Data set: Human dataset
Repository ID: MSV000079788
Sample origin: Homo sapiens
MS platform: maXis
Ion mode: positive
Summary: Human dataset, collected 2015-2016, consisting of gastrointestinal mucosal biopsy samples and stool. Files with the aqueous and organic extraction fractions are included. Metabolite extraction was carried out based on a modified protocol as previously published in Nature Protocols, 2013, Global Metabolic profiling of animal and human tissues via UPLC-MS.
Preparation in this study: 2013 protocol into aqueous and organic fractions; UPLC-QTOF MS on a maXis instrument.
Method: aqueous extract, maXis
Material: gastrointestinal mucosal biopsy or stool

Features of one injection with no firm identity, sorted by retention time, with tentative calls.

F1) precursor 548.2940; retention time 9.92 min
184.072	100
208.000	33
209.935	28
285.954	34
341.303	88	C21H41O3+
342.311	32	C22H41NNa+
443.252	36
461.264	69
462.265	27
493.233	29
Assignment: Ion formula probably C24H48NNaO9P+. Another ion of the same compound would help confirm this.

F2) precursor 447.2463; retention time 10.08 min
109.100	11
112.998	59
169.025	100
187.036	16
263.233	10
313.272	19	C19H37O3+ (CH4NaO4P lost)
337.272	61	C19H38NaO3+ (CH3O4P lost)
338.273	16
339.287	10	C19H40NaO3+ (CHO4P lost)
447.245	14	C20H41NaO7P+ (precursor)
Assignment: [M+Na]+ of C20H41O7P; a weak lead is CCCCCCCCCCCCCCCC(=O)OCC(O)COP(=O)(O)OC or something close to it.
Chance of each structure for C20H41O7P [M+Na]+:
0.54 CCCCCCCCCCCCCCCC(=O)OCC(O)COP(=O)(O)OC
0.46 something else

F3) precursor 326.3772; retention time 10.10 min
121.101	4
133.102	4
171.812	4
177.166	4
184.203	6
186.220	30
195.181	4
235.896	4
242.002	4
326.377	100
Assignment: [M]+ of C22H48N; a weak lead is Didecyl-dimethylammonium, CCCCCCCCCC[N+](C)(C)CCCCCCCCCC or something close to it.

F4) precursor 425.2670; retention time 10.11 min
94.990	4
109.100	6	C8H13+
112.999	56	CH6O4P+
169.025	94	C4H10O5P+
170.028	6
187.035	8	C4H12O6P+
257.247	8	C16H33O2+ (C4H9O5P lost)
313.272	100	C19H37O3+ (CH5O4P lost)
314.275	25
315.282	4
Assignment: [M+H]+ of C20H41O7P; a weak lead is CCCCCCCCCCCCCCCC(=O)OCC(O)COP(=O)(O)OC or something close to it.
Chance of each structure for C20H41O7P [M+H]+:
0.61 CCCCCCCCCCCCCCCC(=O)OCC(O)COP(=O)(O)OC
0.05 CCCCCCCCCCCCCCCC(=O)OC(CO)COP(=O)(O)OC (in silico)
0.34 something else

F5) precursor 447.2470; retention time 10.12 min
109.100	10	C8H13+
112.999	100
123.114	12
134.980	25	CH5NaO4P+
135.115	11
169.025	89
187.036	14
313.272	56	C19H37O3+ (CH4NaO4P lost)
337.272	70	C19H38NaO3+ (CH3O4P lost)
447.246	67	C20H41NaO7P+ (precursor)
Assignment: [M+Na]+ of C20H41O7P; a weak lead is CCCCCCCCCCCCCCCC(=O)OCC(O)COP(=O)(O)OC or something close to it.
Chance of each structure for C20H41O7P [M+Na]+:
0.55 CCCCCCCCCCCCCCCC(=O)OCC(O)COP(=O)(O)OC
0.45 something else

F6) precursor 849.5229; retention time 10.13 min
112.999	7	CH6O4P+
120.079	7
129.102	9
169.025	58	C4H10O5P+
187.037	8
239.238	7
313.273	100	C19H37O3+
314.276	14
407.254	26
408.259	8
Assignment: Ion C40H83O14P2+, likely [2M+H]+ of C20H41O7P; structure open. Another ion of the same compound would help confirm this.

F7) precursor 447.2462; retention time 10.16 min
112.998	57
134.980	40	CH5NaO4P+
169.024	67
209.017	21	C4H11NaO6P+
263.233	15
313.273	65	C19H37O3+ (CH4NaO4P lost)
337.270	32	C19H38NaO3+ (CH3O4P lost)
353.264	15	C19H38NaO4+ (CH3O3P lost)
429.239	13	C20H39NaO6P+ (H2O lost)
447.247	100	C20H41NaO7P+ (precursor)
Assignment: [M+Na]+ of C20H41O7P; a weak lead is CCCCCCCCCCCCCCCC(=O)OCC(O)COP(=O)(O)OC or something close to it.
Chance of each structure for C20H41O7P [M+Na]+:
0.53 CCCCCCCCCCCCCCCC(=O)OCC(O)COP(=O)(O)OC
0.47 something else

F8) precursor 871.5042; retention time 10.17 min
129.102	4
134.979	8	CH5NaO4P+
169.024	28
313.271	22	C19H37O3+
337.270	13
339.289	5
407.253	4
447.246	100
448.249	26
449.252	7
Assignment: [2M+Na]+ of C20H41O7P; a weak lead is CCCCCCCCCCCCCCCC(=O)OCC(O)COP(=O)(O)OC or something close to it. Likely class: Glycerophospholipids. Another ion of the same compound would help confirm this.

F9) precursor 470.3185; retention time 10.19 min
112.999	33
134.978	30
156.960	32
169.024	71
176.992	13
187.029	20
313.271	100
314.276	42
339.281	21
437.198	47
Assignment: Ion formula probably C22H49NO7P+. A better scan would help confirm this.

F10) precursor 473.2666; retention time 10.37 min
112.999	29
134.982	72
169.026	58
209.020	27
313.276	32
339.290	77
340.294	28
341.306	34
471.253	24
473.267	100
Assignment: No formula scored well. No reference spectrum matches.

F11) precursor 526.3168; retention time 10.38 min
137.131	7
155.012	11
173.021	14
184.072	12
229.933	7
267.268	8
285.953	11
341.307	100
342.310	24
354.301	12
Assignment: Ion formula probably C24H49NO9P+. A better scan would help confirm this.

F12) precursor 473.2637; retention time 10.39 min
95.085	14	C7H11+
113.000	19
134.980	47	CH5NaO4P+
169.025	40
209.019	17
313.273	20	C19H37O3+ (C3H6NaO4P lost)
339.288	71
340.291	34
341.300	28	C21H41O3+ (CH2NaO4P lost)
473.262	100	C22H43NaO7P+ (precursor)
Assignment: Ion formula probably C22H43NaO7P+.
Chance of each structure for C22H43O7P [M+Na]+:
0.40 CCCCCCCCC=CCCCCCCCC(=O)OCC(O)COP(=O)(O)OC
0.04 CCCCCCCCC=CCCCCCCCC(=O)OC(CO)COP(=O)(O)OC
0.56 something else

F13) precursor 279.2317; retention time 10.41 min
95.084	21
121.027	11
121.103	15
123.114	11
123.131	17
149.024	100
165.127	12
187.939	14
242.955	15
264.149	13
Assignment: Ion formula probably C18H31O2+. Some main peaks are unassigned, so the spectrum may be mixed.

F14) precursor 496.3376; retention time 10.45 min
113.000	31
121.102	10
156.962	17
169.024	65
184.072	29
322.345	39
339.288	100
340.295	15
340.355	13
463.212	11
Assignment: Fragments with one fitting formula: 121.102 C9H13+. Ranked ion formulas (unconfirmed): C24H51NO7P+ 0.30. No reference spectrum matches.

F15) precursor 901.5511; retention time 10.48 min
112.998	10	CH6O4P+
169.024	78	C4H10O5P+
339.287	100	C21H39O3+
340.289	22
341.300	18	C21H41O3+
433.267	26
434.272	11
447.243	22
473.259	14
474.263	11
Assignment: Ion formula probably C44H87O14P2+. Another ion of the same compound would help confirm this.

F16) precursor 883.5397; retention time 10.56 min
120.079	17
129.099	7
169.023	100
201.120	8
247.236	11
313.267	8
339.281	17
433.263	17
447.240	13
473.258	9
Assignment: Ion formula probably C46H85KO11P+. Another ion of the same compound would help confirm this. Some main peaks are unassigned, so the spectrum may be mixed.

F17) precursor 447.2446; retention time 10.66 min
112.999	100
134.978	19
163.143	11
169.024	93
187.035	23
209.014	16
265.251	14
313.271	28	C19H37O3+ (CH4NaO4P lost)
339.287	97	C19H40NaO3+ (CHO4P lost)
447.246	30	C20H41NaO7P+ (precursor)
Assignment: Ion C20H41NaO7P+, likely [M+Na]+ of C20H41O7P; structure open. Likely class: Glycerophospholipids. Another ion of the same compound would help confirm this.

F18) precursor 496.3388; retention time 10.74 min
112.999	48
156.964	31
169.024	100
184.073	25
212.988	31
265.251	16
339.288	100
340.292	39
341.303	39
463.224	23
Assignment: No formula scored well. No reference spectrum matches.

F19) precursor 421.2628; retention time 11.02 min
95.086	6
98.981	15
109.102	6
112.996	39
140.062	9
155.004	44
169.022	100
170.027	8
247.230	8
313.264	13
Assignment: Fragments with one fitting formula: 169.022 C6H5N2O4+, 109.102 C8H13+, 95.086 C7H11+. No formula scored well. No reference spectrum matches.

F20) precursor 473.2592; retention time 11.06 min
112.997	14
134.980	45	CH5NaO4P+
169.024	13
209.015	24
339.287	54
340.285	17
341.299	25
379.279	9	C21H40NaO4+ (CH3O3P lost)
471.363	13
473.261	100	C22H43NaO7P+ (precursor)
Assignment: Ion formula probably C22H43NaO7P+. Another ion of the same compound would help confirm this.

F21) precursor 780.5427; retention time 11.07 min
146.981	62	C2H5NaO4P+
184.070	80
453.230	100
454.235	23
575.500	25
597.483	37
599.500	28
721.467	27	C39H71NaO8P+ (C3H9N lost)
723.498	26
780.545	30	C42H80NNaO8P+ (precursor)
Assignment: Ion formula probably C42H80NNaO8P+. A better scan would help confirm this.

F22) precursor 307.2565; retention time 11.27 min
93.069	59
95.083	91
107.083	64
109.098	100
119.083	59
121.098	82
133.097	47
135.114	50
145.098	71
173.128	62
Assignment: Fragments with one fitting formula: 93.069 C7H9+. No formula scored well. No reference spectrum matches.

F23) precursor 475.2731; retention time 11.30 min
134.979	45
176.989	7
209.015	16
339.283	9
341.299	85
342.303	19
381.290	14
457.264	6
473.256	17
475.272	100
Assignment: Ion C22H45NaO7P+, likely [M+Na]+ of C22H45O7P; structure open.

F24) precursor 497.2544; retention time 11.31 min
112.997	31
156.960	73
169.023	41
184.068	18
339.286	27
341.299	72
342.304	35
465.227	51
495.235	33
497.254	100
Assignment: Precursor loses CH4O to 465.227. No formula scored well. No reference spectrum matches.

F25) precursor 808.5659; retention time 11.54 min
146.978	100
341.293	20
497.250	24	C22H42O10P+
623.491	16
625.502	47
626.509	17
749.489	20	C39H74O11P+ (C3H9N lost)
751.501	23	C39H76O11P+ (C3H7N lost)
806.548	19
808.565	65	C42H83NO11P+ (precursor)
Assignment: [M+H]+ of C42H82NO11P; a weak lead is CCCCCCCCCCCCCCCC(=O)OCC(COP(=O)([O-])OCC[N+](C)(C)C)OC(=O)CCCCCCCC1OOC(CCCCCCCC)O1 or something close to it. A better scan would help confirm this.
Chance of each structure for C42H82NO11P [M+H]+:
0.59 CCCCCCCCCCCCCCCC(=O)OCC(COP(=O)([O-])OCC[N+](C)(C)C)OC(=O)CCCCCCCC1OOC(CCCCCCCC)O1
0.41 something else

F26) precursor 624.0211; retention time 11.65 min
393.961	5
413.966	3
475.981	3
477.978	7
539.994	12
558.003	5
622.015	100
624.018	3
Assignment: Reads as inorganic or metal-containing ion. A better scan would help confirm this.

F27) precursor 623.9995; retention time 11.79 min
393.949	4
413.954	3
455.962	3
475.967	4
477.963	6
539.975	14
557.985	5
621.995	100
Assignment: Reads as inorganic or metal-containing ion.

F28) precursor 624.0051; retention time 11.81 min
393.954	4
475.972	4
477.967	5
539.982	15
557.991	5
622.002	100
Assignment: Reads as inorganic or metal-containing ion.

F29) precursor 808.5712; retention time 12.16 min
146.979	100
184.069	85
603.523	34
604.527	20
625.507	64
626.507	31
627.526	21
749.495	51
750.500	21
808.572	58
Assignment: Ion formula probably C44H84NNaO8P+. Another ion of the same compound would help confirm this.

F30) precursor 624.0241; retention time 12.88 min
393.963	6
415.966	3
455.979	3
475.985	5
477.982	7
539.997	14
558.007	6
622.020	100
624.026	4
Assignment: Reads as inorganic or metal-containing ion.

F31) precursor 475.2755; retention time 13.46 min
113.003	17
134.980	33	CH5NaO4P+
209.016	24
251.045	23
307.103	23
341.300	64	C21H41O3+ (CH4NaO4P lost)
342.304	22
382.304	10
457.264	13	C22H43NaO6P+ (H2O lost)
475.274	100	C22H45NaO7P+ (precursor)
Assignment: Ion formula probably C22H45NaO7P+.
Chance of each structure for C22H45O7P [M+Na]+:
0.40 CCCCCCCCCCCCCCCCCC(=O)OCC(O)COP(=O)(O)OC
0.03 (2-methoxy-3-phosphonooxypropyl) octadecanoate, CCCCCCCCCCCCCCCCCC(=O)OCC(COP(=O)(O)O)OC
0.57 something else

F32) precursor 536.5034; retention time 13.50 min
250.254	26
252.266	18	C17H34N+
253.268	10
262.250	100	C18H32N+
263.254	39
264.267	69	C18H34N+
265.277	23
280.263	22	C18H34NO+
282.273	13
497.266	29
Assignment: Ion formula probably C34H66NO3+.

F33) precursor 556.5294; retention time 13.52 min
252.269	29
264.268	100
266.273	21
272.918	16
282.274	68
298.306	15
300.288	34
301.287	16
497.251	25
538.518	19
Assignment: Probably Cer 34:0;O3, C34H69NO4, as [M+H]+.

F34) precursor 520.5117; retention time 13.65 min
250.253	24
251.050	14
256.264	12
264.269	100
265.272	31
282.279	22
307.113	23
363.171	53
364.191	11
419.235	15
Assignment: Ion formula probably C34H66NO2+. A better scan would help confirm this.
